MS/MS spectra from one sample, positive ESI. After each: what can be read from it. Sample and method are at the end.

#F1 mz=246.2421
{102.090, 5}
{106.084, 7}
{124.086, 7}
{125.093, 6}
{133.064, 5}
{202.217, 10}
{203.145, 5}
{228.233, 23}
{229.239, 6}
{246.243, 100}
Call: Tentative composition C14H32NO2+. Elutes at 4.3 min.

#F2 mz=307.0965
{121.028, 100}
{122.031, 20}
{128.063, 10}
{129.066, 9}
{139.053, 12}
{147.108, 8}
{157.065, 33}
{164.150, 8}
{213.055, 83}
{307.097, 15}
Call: Tentative composition C19H15O4+. Elutes at 5.1 min.
Annotated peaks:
- 307.097 C19H15O4+ (precursor)
- 213.055 C13H9O3+ (loss of C6H6O)
- 157.065 C11H9O+
- 139.053 C11H7+
- 121.028 C7H5O2+
Possible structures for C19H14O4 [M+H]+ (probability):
- 14% Cc1ccc2occ(C=CC(=O)c3ccccc3O)c(=O)c2c1
- 3% O=C(c1ccccc1O)c1cc(-c2ccc(O)cc2)ccc1O
- 83% other

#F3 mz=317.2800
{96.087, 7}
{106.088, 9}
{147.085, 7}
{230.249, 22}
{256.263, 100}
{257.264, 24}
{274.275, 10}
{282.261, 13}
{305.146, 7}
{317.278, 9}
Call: Precursor loses HNCO to 274.275. Formula candidates: C17H37N2O3+ (score 0.12, explains 43%). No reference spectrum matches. Elutes at 5.2 min.

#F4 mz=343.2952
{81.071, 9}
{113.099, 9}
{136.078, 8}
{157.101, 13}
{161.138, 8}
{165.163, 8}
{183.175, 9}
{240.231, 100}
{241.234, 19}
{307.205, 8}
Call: Tentative composition C19H39N2O3+. Elutes at 5.3 min.
Annotated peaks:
- 240.231 C15H30NO+
- 183.175 C12H23O+
- 165.163 C12H21+
- 157.101 C12H13+
- 81.071 C6H9+

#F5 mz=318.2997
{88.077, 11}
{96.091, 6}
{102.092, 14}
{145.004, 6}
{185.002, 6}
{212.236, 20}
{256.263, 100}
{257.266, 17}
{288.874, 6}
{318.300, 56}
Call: Tentative composition C18H40NO3+. Elutes at 5.3 min.
Annotated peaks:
- 318.300 C18H40NO3+ (precursor)
- 256.263 C16H34NO+ (loss of C2H6O2)
- 212.236 C14H30N+
- 102.092 C5H12NO+
- 88.077 C4H10NO+

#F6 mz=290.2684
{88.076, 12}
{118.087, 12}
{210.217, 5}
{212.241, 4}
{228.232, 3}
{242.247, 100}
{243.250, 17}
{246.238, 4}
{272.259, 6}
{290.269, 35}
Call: Tentative composition C16H36NO3+. A better scan would help confirm this. Elutes at 5.4 min.
Annotated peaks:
- 290.269 C16H36NO3+ (precursor)
- 272.259 C16H34NO2+ (loss of H2O)
- 242.247 C15H32NO+ (loss of CH4O2)
- 118.087 C5H12NO2+
- 88.076 C4H10NO+

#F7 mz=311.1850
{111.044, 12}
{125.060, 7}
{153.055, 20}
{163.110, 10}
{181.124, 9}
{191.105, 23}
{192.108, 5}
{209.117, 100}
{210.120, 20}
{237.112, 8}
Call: Ion C17H27O5+, likely [M+H]+ of C17H26O5; structure open. Elutes at 5.5 min.
Annotated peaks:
- 237.112 C13H17O4+ (loss of C4H10O)
- 209.117 C12H17O3+
- 191.105 C12H15O2+
- 181.124 C11H17O2+
- 163.110 C11H15O+
- 153.055 C8H9O3+
- 125.060 C7H9O2+
- 111.044 C6H7O2+

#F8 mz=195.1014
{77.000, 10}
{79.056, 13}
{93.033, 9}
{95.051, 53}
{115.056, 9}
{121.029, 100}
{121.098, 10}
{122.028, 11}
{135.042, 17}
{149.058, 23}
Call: Ion C11H15O3+, likely [M+H]+ of C11H14O3; structure open. Elutes at 5.6 min.
Annotated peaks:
- 149.058 C9H9O2+ (loss of C2H6O)
- 135.042 C8H7O2+ (loss of C3H8O)
- 121.029 C7H5O2+ (loss of C4H10O)
- 95.051 C6H7O+
- 93.033 C6H5O+
- 79.056 C6H7+
Possible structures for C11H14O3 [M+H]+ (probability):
- 10% Isobutyl 4-hydroxybenzoate, CC(C)COC(=O)c1ccc(O)cc1
- 9% Butyl paraben, CCCCOC(=O)c1ccc(O)cc1
- 5% Isobutyl salicylate, CC(C)COC(=O)c1ccccc1O
- 76% other

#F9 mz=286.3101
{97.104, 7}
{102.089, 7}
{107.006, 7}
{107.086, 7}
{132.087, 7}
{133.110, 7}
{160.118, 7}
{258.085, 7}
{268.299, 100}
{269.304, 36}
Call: Tentatively the lipid SPB 18:0;O (C18H39NO, [M+H]+). Elutes at 5.8 min.
Annotated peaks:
- 268.299 C18H38N+ (loss of H2O)

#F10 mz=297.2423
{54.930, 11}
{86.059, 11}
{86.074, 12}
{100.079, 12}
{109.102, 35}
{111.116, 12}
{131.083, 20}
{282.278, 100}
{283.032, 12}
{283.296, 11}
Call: By mass alone: 111.116 C8H15+, 109.102 C8H13+, 86.059 C4H8NO+. No confident formula. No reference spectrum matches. Elutes at 6.0 min.

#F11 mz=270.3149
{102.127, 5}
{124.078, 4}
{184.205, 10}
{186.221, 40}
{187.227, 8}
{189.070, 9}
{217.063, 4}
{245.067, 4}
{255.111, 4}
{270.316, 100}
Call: Tentative composition C18H40N+. Likely class: Organonitrogen compounds. Elutes at 6.1 min.
Annotated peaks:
- 270.316 C18H40N+ (precursor)
- 186.221 C12H28N+ (loss of C6H12)
- 184.205 C12H26N+ (loss of C6H14)
- 102.127 C6H16N+

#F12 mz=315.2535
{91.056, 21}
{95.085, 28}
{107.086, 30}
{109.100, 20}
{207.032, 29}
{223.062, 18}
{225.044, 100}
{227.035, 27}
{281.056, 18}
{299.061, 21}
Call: By mass alone: 107.086 C8H11+. No confident formula. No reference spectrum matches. Elutes at 6.2 min.

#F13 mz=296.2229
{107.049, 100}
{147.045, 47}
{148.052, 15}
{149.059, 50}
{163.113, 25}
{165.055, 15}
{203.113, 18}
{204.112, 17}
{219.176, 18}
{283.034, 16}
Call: Tentative composition C17H30NO3+. Elutes at 6.2 min.
Annotated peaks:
- 219.176 C15H23O+ (loss of C2H7NO2)
- 163.113 C11H15O+
- 149.059 C9H9O2+
- 147.045 C9H7O2+
- 107.049 C7H7O+

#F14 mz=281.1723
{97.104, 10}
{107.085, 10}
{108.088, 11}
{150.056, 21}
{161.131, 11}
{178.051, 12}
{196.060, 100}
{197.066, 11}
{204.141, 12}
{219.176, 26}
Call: Tentative composition C16H25O4+. This spectrum alone may not be enough to confirm it. Much of the strong signal is not assigned to this ion. Elutes at 6.2 min.

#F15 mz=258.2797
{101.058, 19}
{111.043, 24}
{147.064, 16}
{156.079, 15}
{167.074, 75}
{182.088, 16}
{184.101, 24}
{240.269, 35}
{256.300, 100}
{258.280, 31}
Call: Precursor loses H2O to 240.269. No confident formula. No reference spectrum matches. Elutes at 6.3 min.

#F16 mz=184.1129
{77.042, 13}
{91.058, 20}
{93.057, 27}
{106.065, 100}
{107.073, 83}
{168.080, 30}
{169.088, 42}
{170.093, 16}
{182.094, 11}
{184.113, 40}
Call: Tentatively 4-methyl-N-phenylaniline, Cc1ccc(Nc2ccccc2)cc1 or a related isomer (C13H13N, [M+H]+). Likely class: Benzene and substituted derivatives. Elutes at 6.3 min.
Annotated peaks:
- 184.113 C13H14N+ (precursor)
- 168.080 C12H10N+ (loss of CH4)
- 106.065 C7H8N+ (loss of C6H6)

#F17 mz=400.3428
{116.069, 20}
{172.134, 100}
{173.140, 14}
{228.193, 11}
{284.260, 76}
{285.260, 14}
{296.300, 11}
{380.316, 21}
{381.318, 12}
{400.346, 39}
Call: Tentative composition C23H46NO4+. Elutes at 6.3 min.
Annotated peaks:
- 400.346 C23H46NO4+ (precursor)
- 285.260 C21H33+
- 284.260 C17H34NO2+
- 172.134 C9H18NO2+
- 116.069 C5H10NO2+

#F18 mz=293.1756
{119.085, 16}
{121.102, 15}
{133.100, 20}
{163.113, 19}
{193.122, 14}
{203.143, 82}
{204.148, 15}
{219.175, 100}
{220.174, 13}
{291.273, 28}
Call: Tentative composition C17H25O4+. Elutes at 6.3 min.
Annotated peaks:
- 219.175 C15H23O+ (loss of C2H2O3)
- 203.143 C14H19O+ (loss of C3H6O3)
- 193.122 C12H17O2+
- 163.113 C11H15O+
- 133.100 C10H13+
- 121.102 C9H13+
- 119.085 C9H11+

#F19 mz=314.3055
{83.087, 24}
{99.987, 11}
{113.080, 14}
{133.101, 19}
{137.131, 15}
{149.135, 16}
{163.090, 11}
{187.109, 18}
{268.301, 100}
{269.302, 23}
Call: Tentative composition C19H40NO2+. Elutes at 6.4 min.
Annotated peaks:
- 268.301 C18H38N+ (loss of CH2O2)
- 137.131 C10H17+
- 133.101 C10H13+
- 83.087 C6H11+

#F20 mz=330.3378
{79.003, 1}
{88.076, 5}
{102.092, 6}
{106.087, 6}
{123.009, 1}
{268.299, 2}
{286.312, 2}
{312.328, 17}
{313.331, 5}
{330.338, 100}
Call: Tentative composition C20H44NO2+. Elutes at 6.5 min.
Annotated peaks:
- 330.338 C20H44NO2+ (precursor)
- 312.328 C20H42NO+ (loss of H2O)
- 286.312 C18H40NO+ (loss of C2H4O)
- 268.299 C18H38N+ (loss of C2H6O2)
- 106.087 C4H12NO2+
- 102.092 C5H12NO+
- 88.076 C4H10NO+

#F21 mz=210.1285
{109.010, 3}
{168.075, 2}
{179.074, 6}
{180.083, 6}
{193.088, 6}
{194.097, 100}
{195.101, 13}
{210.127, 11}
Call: Ion C15H16N+, likely [M+H]+ of C15H15N; structure open. Elutes at 6.5 min.
Annotated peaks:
- 210.127 C15H16N+ (precursor)
- 194.097 C14H12N+ (loss of CH4)
Possible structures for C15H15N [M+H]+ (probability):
- 23% 9,9-dimethyl-10H-acridine, CC1(C)c2ccccc2Nc2ccccc21
- 5% 1,1,2-Trimethyl-1H-benzo[e]indole, CC1=Nc2ccc3ccccc3c2C1(C)C
- 72% other

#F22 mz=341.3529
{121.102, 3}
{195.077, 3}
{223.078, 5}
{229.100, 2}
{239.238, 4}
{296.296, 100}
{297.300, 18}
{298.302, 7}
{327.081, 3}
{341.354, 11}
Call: Tentative composition C21H45N2O+. Elutes at 6.5 min.
Annotated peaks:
- 341.354 C21H45N2O+ (precursor)
- 296.296 C19H38NO+ (loss of C2H7N)
- 239.238 C16H31O+
Possible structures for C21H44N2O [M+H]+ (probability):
- 21% N-[3-(dimethylamino)propyl]hexadecanamide, CCCCCCCCCCCCCCCC(=O)NCCCN(C)C
- 3% N-[2-(dimethylamino)ethyl]heptadecanamide, CCCCCCCCCCCCCCCCC(=O)NCCN(C)C
- 76% other

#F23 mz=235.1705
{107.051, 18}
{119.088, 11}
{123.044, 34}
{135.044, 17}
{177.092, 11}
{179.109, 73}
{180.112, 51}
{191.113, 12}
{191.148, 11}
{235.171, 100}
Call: Tentative composition C15H23O2+. A better scan would help confirm this. Much of the strong signal is not assigned to this ion. Elutes at 6.6 min.

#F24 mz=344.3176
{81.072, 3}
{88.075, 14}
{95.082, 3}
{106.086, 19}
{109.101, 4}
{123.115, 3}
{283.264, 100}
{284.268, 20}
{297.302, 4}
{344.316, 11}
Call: Tentatively N,N-bis(2-hydroxyethyl)hexadecanamide, CCCCCCCCCCCCCCCC(=O)N(CCO)CCO or a related isomer (C20H41NO3, [M+H]+). Likely class: Fatty Acyls. Elutes at 6.7 min.
Annotated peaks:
- 344.316 C20H42NO3+ (precursor)
- 283.264 C18H35O2+ (loss of C2H7NO)
- 109.101 C8H13+
- 106.086 C4H12NO2+
- 88.075 C4H10NO+
Possible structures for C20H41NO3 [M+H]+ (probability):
- 22% N,N-bis(2-hydroxyethyl)hexadecanamide, CCCCCCCCCCCCCCCC(=O)N(CCO)CCO
- 5% 2-(2-hydroxyethylamino)ethyl hexadecanoate, CCCCCCCCCCCCCCCC(=O)OCCNCCO (in silico)
- 73% other

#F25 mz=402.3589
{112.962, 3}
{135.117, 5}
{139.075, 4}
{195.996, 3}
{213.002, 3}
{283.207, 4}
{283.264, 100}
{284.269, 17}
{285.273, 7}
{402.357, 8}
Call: Formula candidates: C23H48NO4+ (score 0.69, explains 49%). If C23H48NO4+: assigned ions: 283.264 C18H35O2+, 135.117 C10H15+. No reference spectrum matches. Elutes at 6.7 min.

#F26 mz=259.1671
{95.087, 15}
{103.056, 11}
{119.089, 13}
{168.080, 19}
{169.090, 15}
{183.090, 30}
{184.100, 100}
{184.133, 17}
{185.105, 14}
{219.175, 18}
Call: Precursor loses C2H5NO2 to 184.133. By mass alone: 95.087 C7H11+. No confident formula. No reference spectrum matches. Elutes at 6.8 min.

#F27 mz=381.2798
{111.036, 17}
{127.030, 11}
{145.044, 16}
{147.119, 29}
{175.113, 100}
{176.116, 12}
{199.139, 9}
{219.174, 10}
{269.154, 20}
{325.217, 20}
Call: Tentative composition C26H37O2+. Elutes at 6.8 min.
Annotated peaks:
- 325.217 C22H29O2+ (loss of C4H8)
- 269.154 C18H21O2+
- 219.174 C15H23O+
- 175.113 C12H15O+

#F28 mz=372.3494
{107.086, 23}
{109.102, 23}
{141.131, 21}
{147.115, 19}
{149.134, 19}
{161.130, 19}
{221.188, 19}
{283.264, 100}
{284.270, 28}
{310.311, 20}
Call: Tentative composition C22H46NO3+. A better scan would help confirm this. Elutes at 6.9 min.
Annotated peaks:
- 310.311 C20H40NO+ (loss of C2H6O2)
- 283.264 C18H35O2+ (loss of C4H11NO)
- 149.134 C11H17+
- 147.115 C11H15+
- 109.102 C8H13+
- 107.086 C8H11+

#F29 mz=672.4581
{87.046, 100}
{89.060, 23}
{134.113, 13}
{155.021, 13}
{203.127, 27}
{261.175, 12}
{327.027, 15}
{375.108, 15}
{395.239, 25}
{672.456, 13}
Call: By mass alone: 89.060 C4H9O2+, 87.046 C4H7O2+. Possible markers: 89.060 (polyethylene glycol unit). Formula candidates: C34H68NNaO8P+ (score 0.08, explains 79%). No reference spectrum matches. Elutes at 6.9 min.

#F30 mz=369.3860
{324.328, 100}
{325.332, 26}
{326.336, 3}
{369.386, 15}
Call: Tentatively Stearamidopropyl dimethylamine, CCCCCCCCCCCCCCCCCC(=O)NCCCN(C)C or a related isomer (C23H48N2O, [M+H]+). Likely class: Fatty Acyls. Elutes at 7.1 min.
Annotated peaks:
- 369.386 C23H49N2O+ (precursor)
- 324.328 C21H42NO+ (loss of C2H7N)
Possible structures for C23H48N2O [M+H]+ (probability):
- 69% Stearamidopropyl dimethylamine, CCCCCCCCCCCCCCCCCC(=O)NCCCN(C)C
- 5% N-[3-(dimethylamino)propyl]-16-methylheptadecanamide, CC(C)CCCCCCCCCCCCCCC(=O)NCCCN(C)C
- 26% other

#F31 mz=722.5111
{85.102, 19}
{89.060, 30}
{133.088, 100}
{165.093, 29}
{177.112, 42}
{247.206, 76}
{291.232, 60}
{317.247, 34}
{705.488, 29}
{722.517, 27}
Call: Precursor loses NH3 to 705.488. By mass alone: 89.060 C4H9O2+, 85.102 C6H13+. Possible markers: 89.060 (polyethylene glycol unit). No confident formula. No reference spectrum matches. Elutes at 7.1 min.

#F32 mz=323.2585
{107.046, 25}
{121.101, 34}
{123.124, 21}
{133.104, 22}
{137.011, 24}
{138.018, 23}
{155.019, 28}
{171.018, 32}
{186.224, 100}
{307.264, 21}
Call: By mass alone: 121.101 C9H13+. No confident formula. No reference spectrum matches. Elutes at 7.2 min.

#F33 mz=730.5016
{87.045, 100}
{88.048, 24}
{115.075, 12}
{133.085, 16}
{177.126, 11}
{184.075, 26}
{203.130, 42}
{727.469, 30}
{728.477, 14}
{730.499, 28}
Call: Tentatively the lipid PS O-33:3 (C39H72NO9P, [M+H]+). Elutes at 7.2 min.
Annotated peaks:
- 730.499 C39H73NO9P+ (precursor)
- 177.126 C12H17O+
- 115.075 C6H11O2+
- 87.045 C4H7O2+

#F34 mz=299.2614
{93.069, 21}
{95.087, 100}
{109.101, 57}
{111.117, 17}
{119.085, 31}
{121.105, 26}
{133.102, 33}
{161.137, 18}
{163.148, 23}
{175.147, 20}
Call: By mass alone: 95.087 C7H11+. Formula candidates: C18H35O3+ (score 0.32, explains 65%). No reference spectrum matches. Elutes at 7.3 min.

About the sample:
Mass spectrometer: maXis
This injection: run type: blank; method: C18 RP-UHPLC, positive mode, maXis Impact
Title: Breast Milk metabolomics - Solvent Screen - take 2
